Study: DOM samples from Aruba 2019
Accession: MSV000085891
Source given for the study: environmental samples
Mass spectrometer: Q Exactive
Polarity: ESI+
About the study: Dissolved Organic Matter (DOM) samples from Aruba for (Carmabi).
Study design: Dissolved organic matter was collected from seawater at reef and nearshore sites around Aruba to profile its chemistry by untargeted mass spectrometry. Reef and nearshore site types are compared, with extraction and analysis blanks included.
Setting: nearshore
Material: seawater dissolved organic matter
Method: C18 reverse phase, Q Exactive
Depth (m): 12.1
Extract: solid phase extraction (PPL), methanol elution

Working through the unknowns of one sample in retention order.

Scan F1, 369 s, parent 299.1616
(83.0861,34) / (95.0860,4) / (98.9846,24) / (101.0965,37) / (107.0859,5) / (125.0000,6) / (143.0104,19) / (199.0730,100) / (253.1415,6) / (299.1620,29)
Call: [M+H]+ of C12H27O6P; best candidate, uncertain: Bis(2-butoxyethyl) hydrogen phosphate, CCCCOCCOP(=O)(O)OCCOCCCC. Likely class: Organic phosphoric acids and derivatives.
Structure candidates for C12H27O6P [M+H]+, most likely first: Bis(2-butoxyethyl) hydrogen phosphate, CCCCOCCOP(=O)(O)OCCOCCCC 60%; none of these 40%
Assigned peaks: m/z 83.0861 C6H11+; m/z 95.0860 C7H11+; m/z 98.9846 H4O4P+; m/z 101.0965 C6H13O+; m/z 107.0859 C8H11+; m/z 125.0000 C2H6O4P+; m/z 143.0104 C2H8O5P+; m/z 199.0730 C6H16O5P+; m/z 299.1620 precursor

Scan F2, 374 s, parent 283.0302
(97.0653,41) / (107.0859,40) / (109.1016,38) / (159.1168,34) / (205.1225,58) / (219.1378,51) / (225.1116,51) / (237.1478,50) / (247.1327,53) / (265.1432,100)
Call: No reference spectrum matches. Formula: undetermined.

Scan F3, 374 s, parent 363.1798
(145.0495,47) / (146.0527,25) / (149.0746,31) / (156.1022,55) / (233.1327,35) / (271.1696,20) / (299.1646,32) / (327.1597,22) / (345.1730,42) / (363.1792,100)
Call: Likely formula C20H26O6 ([M+H]+, ion C20H27O6+).
Assigned peaks: m/z 145.0495 C6H9O4+; m/z 233.1327 C18H17+; m/z 271.1696 C18H23O2+; m/z 299.1646 C19H23O3+; m/z 327.1597 C20H23O4+; m/z 363.1792 precursor

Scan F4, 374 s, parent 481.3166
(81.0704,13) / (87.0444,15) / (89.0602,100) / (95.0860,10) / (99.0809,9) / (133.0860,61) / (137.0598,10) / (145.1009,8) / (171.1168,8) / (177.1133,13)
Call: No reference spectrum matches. Formula candidates: C27H45O7+ 0.38. By mass alone: 171.1168 C13H15+, 145.1009 C11H13+, 133.0860 C6H13O3+, 99.0809 C6H11O+, 95.0860 C7H11+, 89.0602 C4H9O2+, 87.0444 C4H7O2+, 81.0704 C6H9+. Commonly read as 133.0860 (polyethylene glycol unit), 89.0602 (polyethylene glycol unit), though other structures fit.

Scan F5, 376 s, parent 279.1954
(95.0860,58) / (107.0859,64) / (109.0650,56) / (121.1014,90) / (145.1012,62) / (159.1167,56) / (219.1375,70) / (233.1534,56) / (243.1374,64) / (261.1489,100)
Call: Likely formula C17H26O3 ([M+H]+, ion C17H27O3+).
Assigned peaks: m/z 95.0860 C7H11+; m/z 107.0859 C8H11+; m/z 109.0650 C7H9O+; m/z 121.1014 C9H13+; m/z 145.1012 C11H13+; m/z 159.1167 C12H15+; m/z 219.1375 C14H19O2+; m/z 233.1534 C15H21O2+

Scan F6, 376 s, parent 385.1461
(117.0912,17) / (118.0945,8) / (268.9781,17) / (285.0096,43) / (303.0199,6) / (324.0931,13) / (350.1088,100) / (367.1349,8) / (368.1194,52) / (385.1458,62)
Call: Composition C16H26NaO9+; not identified further. This scan alone may not settle the call.

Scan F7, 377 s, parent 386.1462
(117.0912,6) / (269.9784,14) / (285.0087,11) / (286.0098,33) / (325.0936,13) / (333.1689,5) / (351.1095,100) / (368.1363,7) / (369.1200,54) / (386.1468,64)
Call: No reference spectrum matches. Formula: undetermined. Precursor loses NH3 to 369.1200, H2O + NH3 to 351.1095. By mass alone: 117.0912 C6H13O2+.

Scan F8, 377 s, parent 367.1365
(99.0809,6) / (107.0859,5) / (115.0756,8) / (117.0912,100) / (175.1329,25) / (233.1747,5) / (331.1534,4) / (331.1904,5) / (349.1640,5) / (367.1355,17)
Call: Best ion formula, uncertain: C16H24NaO8+. This ion alone may not settle the call.
Assigned peaks: m/z 99.0809 C6H11O+; m/z 107.0859 C8H11+; m/z 115.0756 C6H11O2+; m/z 117.0912 C6H13O2+; m/z 175.1329 C9H19O3+; m/z 367.1355 precursor

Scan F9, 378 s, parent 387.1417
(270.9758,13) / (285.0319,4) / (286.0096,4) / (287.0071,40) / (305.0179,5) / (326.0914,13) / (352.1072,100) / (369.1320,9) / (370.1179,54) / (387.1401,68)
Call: Best ion formula, uncertain: C19H24NaO7+. This ion alone may not settle the call.

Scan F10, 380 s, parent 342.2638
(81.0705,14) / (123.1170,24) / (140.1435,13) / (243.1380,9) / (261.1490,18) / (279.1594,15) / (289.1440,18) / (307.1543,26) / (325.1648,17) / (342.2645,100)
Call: Best ion formula, uncertain: C19H36NO4+.

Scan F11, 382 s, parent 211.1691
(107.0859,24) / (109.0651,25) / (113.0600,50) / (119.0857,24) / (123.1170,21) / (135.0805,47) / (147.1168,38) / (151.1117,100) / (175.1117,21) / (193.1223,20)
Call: Likely formula C13H22O2 ([M+H]+, ion C13H23O2+).
Assigned peaks: m/z 107.0859 C8H11+; m/z 109.0651 C7H9O+; m/z 113.0600 C6H9O2+; m/z 123.1170 C9H15+; m/z 147.1168 C11H15+; m/z 151.1117 C10H15O+

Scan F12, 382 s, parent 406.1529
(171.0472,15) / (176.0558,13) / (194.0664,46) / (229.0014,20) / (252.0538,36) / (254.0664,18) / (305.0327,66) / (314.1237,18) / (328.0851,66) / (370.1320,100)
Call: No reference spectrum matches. Formula candidates: C17H28NO8S+ 0.60. Assuming C17H28NO8S+: fragments: 370.1320 C17H24NO6S+, 328.0851 C14H18NO6S+, 314.1237 C14H20NO7+, 305.0327 C11H13O8S+, 254.0664 C11H12NO6+, 252.0538 C8H14NO6S+, 229.0014 C5H9O8S+, 194.0664 C6H12NO6+, 176.0558 C6H10NO5+, 171.0472 C8H11O2S+. Precursor loses 2 H2O to 370.1320.

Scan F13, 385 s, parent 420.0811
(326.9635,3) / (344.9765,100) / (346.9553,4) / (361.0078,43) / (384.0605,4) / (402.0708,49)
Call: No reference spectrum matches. Formula candidates: C20H23BrNO4+ 0.11. Precursor loses H2O to 402.0708, C3H9N to 361.0078.

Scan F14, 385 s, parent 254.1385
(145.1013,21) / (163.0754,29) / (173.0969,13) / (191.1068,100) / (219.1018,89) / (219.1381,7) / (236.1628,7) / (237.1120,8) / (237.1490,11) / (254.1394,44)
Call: [M+NH4]+ of C13H16O4, probably Ibuprofen carboxy acid, CC(Cc1ccc(C(C)C(=O)O)cc1)C(=O)O.
Structure candidates for C13H16O4 [M+NH4]+, most likely first: Ibuprofen carboxy acid, CC(Cc1ccc(C(C)C(=O)O)cc1)C(=O)O 78%; none of these 22%
Assigned peaks: m/z 145.1013 C11H13+; m/z 163.0754 C10H11O2+; m/z 173.0969 C12H13O+; m/z 191.1068 C12H15O2+; m/z 219.1018 C13H15O3+; m/z 237.1120 C13H17O4+; m/z 254.1394 precursor

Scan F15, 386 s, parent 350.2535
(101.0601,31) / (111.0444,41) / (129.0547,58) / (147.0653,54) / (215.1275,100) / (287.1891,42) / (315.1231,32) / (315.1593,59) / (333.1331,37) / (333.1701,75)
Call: Composition C17H36NO6+; not identified further. This scan alone may not settle the call. Much of the strong signal is not assigned to this ion.

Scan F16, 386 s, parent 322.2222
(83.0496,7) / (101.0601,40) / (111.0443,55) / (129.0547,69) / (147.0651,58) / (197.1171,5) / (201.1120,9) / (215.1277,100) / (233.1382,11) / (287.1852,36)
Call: Likely formula C15H28O6 ([M+NH4]+, ion C15H32NO6+). Likely class: Fatty Acyls.
Assigned peaks: m/z 83.0496 C5H7O+; m/z 101.0601 C5H9O2+; m/z 111.0443 C6H7O2+; m/z 129.0547 C6H9O3+; m/z 147.0651 C6H11O4+; m/z 233.1382 C11H21O5+; m/z 287.1852 C15H27O5+

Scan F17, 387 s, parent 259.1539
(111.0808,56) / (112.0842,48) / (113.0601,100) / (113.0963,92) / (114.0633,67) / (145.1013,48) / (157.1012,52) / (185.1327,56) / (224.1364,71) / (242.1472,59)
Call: Likely formula C13H22O5 ([M+H]+, ion C13H23O5+).
Structure candidates for C13H22O5 [M+H]+, most likely first: O=C(O)CCCCCCCC(=O)OCC=CCO (in silico) 7%; 10-(oxiran-2-ylmethoxy)-10-oxodecanoic acid, O=C(O)CCCCCCCCC(=O)OCC1CO1 5%; none of these 88%
Assigned peaks: m/z 111.0808 C7H11O+; m/z 113.0601 C6H9O2+; m/z 113.0963 C7H13O+; m/z 145.1013 C11H13+; m/z 157.1012 C12H13+

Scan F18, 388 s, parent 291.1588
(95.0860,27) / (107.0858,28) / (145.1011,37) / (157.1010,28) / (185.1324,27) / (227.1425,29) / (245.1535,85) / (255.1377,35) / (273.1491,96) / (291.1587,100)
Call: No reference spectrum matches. Formula: undetermined. Precursor loses H2O to 273.1491, 2 H2O to 255.1377, CH2O2 to 245.1535, C6H10O4 to 145.1011. By mass alone: 157.1010 C12H13+, 145.1011 C11H13+, 107.0858 C8H11+, 95.0860 C7H11+.

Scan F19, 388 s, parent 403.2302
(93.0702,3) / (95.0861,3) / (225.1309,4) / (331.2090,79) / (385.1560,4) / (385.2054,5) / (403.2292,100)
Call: Likely formula C18H36O8 ([M+Na]+, ion C18H36NaO8+).
Structure candidates for C18H36O8 [M+Na]+, most likely first: CCC(C)COCCOCCOCCOCCOCCOCCC(=O)O 27%; CCCCCOCCOCCOCCOCCOCCOCCC(=O)O 22%; CC(O)COC(C)COC(C)COC(C)COC(C)COCCC(=O)O 5%; none of these 46%
Assigned peaks: m/z 331.2090 C15H32NaO6+; m/z 403.2292 precursor

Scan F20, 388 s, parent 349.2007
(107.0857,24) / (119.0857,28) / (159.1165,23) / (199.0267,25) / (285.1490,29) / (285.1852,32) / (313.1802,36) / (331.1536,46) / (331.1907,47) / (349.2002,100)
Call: Likely formula C20H28O5 ([M+H]+, ion C20H29O5+).
Assigned peaks: m/z 107.0857 C8H11+; m/z 119.0857 C9H11+; m/z 159.1165 C12H15+; m/z 285.1490 C18H21O3+; m/z 285.1852 C19H25O2+; m/z 313.1802 C20H25O3+; m/z 331.1907 C20H27O4+; m/z 349.2002 precursor

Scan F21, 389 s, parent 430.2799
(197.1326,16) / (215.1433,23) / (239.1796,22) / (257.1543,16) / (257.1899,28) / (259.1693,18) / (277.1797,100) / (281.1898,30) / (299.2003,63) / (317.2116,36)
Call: Likely formula C22H36O7 ([M+NH4]+, ion C22H40NO7+). Likely class: Prenol lipids.
Assigned peaks: m/z 197.1326 C15H17+; m/z 215.1433 C15H19O+; m/z 281.1898 C20H25O+; m/z 299.2003 C20H27O2+; m/z 317.2116 C20H29O3+

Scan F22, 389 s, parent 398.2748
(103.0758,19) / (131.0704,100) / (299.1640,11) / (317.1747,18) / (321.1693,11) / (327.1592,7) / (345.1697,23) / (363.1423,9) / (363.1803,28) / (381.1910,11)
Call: Likely formula C18H36O8 ([M+NH4]+, ion C18H40NO8+).
Structure candidates for C18H36O8 [M+NH4]+, most likely first: CC(O)COC(C)COC(C)COC(C)COC(C)COC(C)C(=O)O (in silico) 13%; CC(O)COC(C)COC(C)COC(C)C(=O)OC(C)COC(C)CO 4%; none of these 83%
Assigned peaks: m/z 103.0758 C5H11O2+; m/z 131.0704 C6H11O3+

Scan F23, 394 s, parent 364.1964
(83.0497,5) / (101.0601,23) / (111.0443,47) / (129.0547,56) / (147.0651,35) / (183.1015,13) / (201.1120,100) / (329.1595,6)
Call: [M+NH4]+ of C16H26O8; best candidate, uncertain: 6-[4-(5-carboxypentanoyloxy)butoxy]-6-oxohexanoic acid, O=C(O)CCCCC(=O)OCCCCOC(=O)CCCCC(=O)O. Likely class: Carboxylic acids and derivatives.
Structure candidates for C16H26O8 [M+NH4]+, most likely first: 6-[4-(5-carboxypentanoyloxy)butoxy]-6-oxohexanoic acid, O=C(O)CCCCC(=O)OCCCCOC(=O)CCCCC(=O)O 63%; 6-[3-(5-carboxypentanoyloxy)butoxy]-6-oxohexanoic acid, CC(CCOC(=O)CCCCC(=O)O)OC(=O)CCCCC(=O)O 15%; none of these 22%
Assigned peaks: m/z 83.0497 C5H7O+; m/z 101.0601 C5H9O2+; m/z 111.0443 C6H7O2+; m/z 129.0547 C6H9O3+; m/z 147.0651 C6H11O4+; m/z 183.1015 C10H15O3+; m/z 201.1120 C10H17O4+; m/z 329.1595 C16H25O7+

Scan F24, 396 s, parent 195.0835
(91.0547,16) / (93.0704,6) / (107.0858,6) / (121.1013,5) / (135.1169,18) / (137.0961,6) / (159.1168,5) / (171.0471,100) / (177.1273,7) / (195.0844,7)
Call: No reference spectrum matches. Formula: undetermined. By mass alone: 137.0961 C9H13O+, 135.1169 C10H15+, 121.1013 C9H13+, 107.0858 C8H11+, 93.0704 C7H9+, 91.0547 C7H7+. Commonly read as 91.0547 (benzyl or tropylium), though other structures fit.

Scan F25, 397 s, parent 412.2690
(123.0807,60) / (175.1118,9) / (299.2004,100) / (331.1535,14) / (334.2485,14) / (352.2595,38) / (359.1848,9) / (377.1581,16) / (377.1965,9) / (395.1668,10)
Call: Likely formula C22H34O6 ([M+NH4]+, ion C22H38NO6+).
Assigned peaks: m/z 123.0807 C8H11O+; m/z 175.1118 C12H15O+; m/z 299.2004 C20H27O2+

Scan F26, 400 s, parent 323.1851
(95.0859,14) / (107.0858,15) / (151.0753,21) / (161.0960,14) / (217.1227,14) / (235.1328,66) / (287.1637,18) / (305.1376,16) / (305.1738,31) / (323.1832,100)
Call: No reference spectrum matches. Formula: undetermined. Precursor loses 2 H2O to 287.1637. By mass alone: 107.0858 C8H11+, 95.0859 C7H11+.

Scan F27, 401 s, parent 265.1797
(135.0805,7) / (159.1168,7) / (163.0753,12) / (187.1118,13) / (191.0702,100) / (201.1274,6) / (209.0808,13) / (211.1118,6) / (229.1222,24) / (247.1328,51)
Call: Composition C16H25O3+; not identified further. This ion alone may not settle the call. Much of the strong signal is not assigned to this ion.

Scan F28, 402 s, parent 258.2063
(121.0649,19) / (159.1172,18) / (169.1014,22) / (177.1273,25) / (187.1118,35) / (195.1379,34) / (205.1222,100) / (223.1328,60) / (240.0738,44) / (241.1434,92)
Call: Likely formula C14H24O3 ([M+NH4]+, ion C14H28NO3+). Much of the strong signal is not assigned to this ion.

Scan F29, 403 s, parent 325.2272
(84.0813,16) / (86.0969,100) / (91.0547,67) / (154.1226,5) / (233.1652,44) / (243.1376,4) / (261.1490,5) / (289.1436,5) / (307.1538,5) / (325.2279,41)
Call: [M]+ of C21H29N2O, probably Denatonium, CC[N+](CC)(CC(=O)Nc1c(C)cccc1C)Cc1ccccc1. Likely class: Carboxylic acids and derivatives.
Structure candidates for C21H29N2O [M]+, most likely first: Denatonium, CC[N+](CC)(CC(=O)Nc1c(C)cccc1C)Cc1ccccc1 87%; none of these 13%
Assigned peaks: m/z 84.0813 C5H10N+; m/z 86.0969 C5H12N+; m/z 91.0547 C7H7+ benzyl/tropylium; m/z 154.1226 C9H16NO+; m/z 233.1652 C14H21N2O+; m/z 325.2279 precursor

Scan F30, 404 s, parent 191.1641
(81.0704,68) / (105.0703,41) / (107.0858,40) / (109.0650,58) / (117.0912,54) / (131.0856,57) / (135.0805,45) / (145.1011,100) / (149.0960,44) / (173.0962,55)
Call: Likely formula C10H22O3 ([M+H]+, ion C10H23O3+). Much of the strong signal is not assigned to this ion.

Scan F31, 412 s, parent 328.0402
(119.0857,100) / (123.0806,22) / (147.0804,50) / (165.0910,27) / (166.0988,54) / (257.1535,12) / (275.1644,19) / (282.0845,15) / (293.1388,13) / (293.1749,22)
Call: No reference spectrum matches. Formula candidates: C14H15ClNO4S+ 0.31. By mass alone: 123.0806 C8H11O+, 119.0857 C9H11+.

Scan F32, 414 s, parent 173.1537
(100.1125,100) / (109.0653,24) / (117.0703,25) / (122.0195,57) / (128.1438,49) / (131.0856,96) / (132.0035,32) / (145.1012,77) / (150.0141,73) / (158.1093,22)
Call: Likely formula C10H20O2 ([M+H]+, ion C10H21O2+). Much of the strong signal is not assigned to this ion.

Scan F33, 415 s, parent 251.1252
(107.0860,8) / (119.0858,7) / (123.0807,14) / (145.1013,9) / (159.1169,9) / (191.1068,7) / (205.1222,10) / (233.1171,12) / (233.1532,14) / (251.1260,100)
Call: Best ion formula, uncertain: C12H20NaO4+.
Assigned peaks: m/z 107.0860 C8H11+; m/z 119.0858 C9H11+; m/z 123.0807 C8H11O+; m/z 145.1013 C11H13+; m/z 159.1169 C12H15+; m/z 191.1068 C12H15O2+; m/z 251.1260 precursor

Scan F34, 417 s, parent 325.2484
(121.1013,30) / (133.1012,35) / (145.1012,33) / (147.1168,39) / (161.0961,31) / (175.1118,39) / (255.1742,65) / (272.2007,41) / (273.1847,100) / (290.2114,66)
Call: Likely formula C18H32N2O3 ([M+H]+, ion C18H33N2O3+). This scan alone may not settle the call.
Assigned peaks: m/z 121.1013 C9H13+; m/z 133.1012 C10H13+; m/z 145.1012 C11H13+; m/z 147.1168 C11H15+; m/z 161.0961 C11H13O+; m/z 175.1118 C12H15O+; m/z 272.2007 C18H26NO+; m/z 290.2114 C18H28NO2+
